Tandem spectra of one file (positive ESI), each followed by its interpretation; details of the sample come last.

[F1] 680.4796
strong (>30%): 495.265 [C30H40O4P+] 551.327 [C34H48O4P+] 607.392 [C38H56O4P+ (C4H11N lost)] 663.451 [C42H64O4P+ (NH3 lost)]
medium (5-30%): 54.069 59.061 62.954 122.918 628.761
Assignment: [M+NH4]+ of C42H63O4P, probably Tris(2,4-di-tert-butylphenyl)phosphate, CC(C)(C)c1ccc(OP(=O)(Oc2ccc(C(C)(C)C)cc2C(C)(C)C)Oc2ccc(C(C)(C)C)cc2C(C)(C)C)c(C(C)(C)C)c1. Likely class: Organic phosphoric acids and derivatives.
Ranked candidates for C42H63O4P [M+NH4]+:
- Tris(2,4-di-tert-butylphenyl)phosphate, CC(C)(C)c1ccc(OP(=O)(Oc2ccc(C(C)(C)C)cc2C(C)(C)C)Oc2ccc(C(C)(C)C)cc2C(C)(C)C)c(C(C)(C)C)c1 70%
- tris(3,5-ditert-butylphenyl) phosphate, CC(C)(C)c1cc(OP(=O)(Oc2cc(C(C)(C)C)cc(C(C)(C)C)c2)Oc2cc(C(C)(C)C)cc(C(C)(C)C)c2)cc(C(C)(C)C)c1 4%
- not listed 26%

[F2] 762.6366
strong (>30%): 184.073 [C5H15NO4P+]
medium (5-30%): 762.634 [C43H89NO7P+ precursor]
Assignment: C43H89NO7P+; most likely C43H88NO7P as [M+H]+. No structure assigned. Likely class: Glycerophospholipids. A better scan would help confirm this.

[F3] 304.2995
strong (>30%): 111.117 [C8H15+] 304.299 [C21H38N+ precursor]
medium (5-30%): 100.031 106.987 164.929
Assignment: Ion formula probably C21H38N+.

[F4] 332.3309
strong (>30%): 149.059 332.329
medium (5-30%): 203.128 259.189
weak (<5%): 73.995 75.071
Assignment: Ion formula probably C23H42N+. A better scan would help confirm this.

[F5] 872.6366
strong (>30%): 382.865 633.579 [C41H77O4+] 687.620
medium (5-30%): 437.439 441.227 [C26H33O6+]
Assignment: Ion formula probably C48H91NO10P+. Likely class: Glycerophospholipids. A better scan would help confirm this.

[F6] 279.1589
strong (>30%): 149.023 [C8H5O3+]
medium (5-30%): 57.070 [C4H9+]
weak (<5%): 167.033
Assignment: [M+H]+ of C16H22O4; a weak lead is Dibutyl phthalate, CCCCOC(=O)c1ccccc1C(=O)OCCCC or something close to it. Likely class: Benzene and substituted derivatives.
Ranked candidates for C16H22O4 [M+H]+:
- Dibutyl phthalate, CCCCOC(=O)c1ccccc1C(=O)OCCCC 55%
- Diisobutyl phthalate, CC(C)COC(=O)c1ccccc1C(=O)OCC(C)C 11%
- not listed 34%

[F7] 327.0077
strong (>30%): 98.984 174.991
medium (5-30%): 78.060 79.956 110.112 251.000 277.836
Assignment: Ion formula probably C9H19Cl3O4P+.
Ranked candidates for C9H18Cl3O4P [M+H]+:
- Tris(2-chloropropyl) phosphate, CC(Cl)COP(=O)(OCC(C)Cl)OCC(C)Cl 38%
- Tris(1-chloro-2-propyl)phosphate, CC(CCl)OP(=O)(OC(C)CCl)OC(C)CCl 17%
- bis(1-chloropropan-2-yl) 2-chloropropyl phosphate, CC(Cl)COP(=O)(OC(C)CCl)OC(C)CCl 6%
- 1-chloropropan-2-yl bis(2-chloropropyl) phosphate, CC(Cl)COP(=O)(OCC(C)Cl)OC(C)CCl 4%
- Tris(3-chloropropyl) phosphate, O=P(OCCCCl)(OCCCCl)OCCCCl 4%
- not listed 31%

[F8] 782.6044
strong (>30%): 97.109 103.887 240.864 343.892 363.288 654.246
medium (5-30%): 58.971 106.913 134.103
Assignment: Ion formula probably C45H85NO7P+. Much of the strong signal is not assigned to this ion.

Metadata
Organism: Homo sapiens
MS platform: Thermo Q Exactive Orbitrap
Preparation in this study: Monophasic extraction of cell plates with butanol-methanol 1:1; reversed-phase Acquity CSH C18 (100 x 2.1 mm, 1.7 um) on Q Exactive Orbitrap, positive mode.
Genotype: empty vector control
Extract: butanol-methanol 1:1
Strain: CWR22res
Material: prostate cancer cells
This injection: condition: CWR22res_EV
Project: THEM6-mediated lipid remodelling sustains stress resistance in cancer (Part 3)
Accession: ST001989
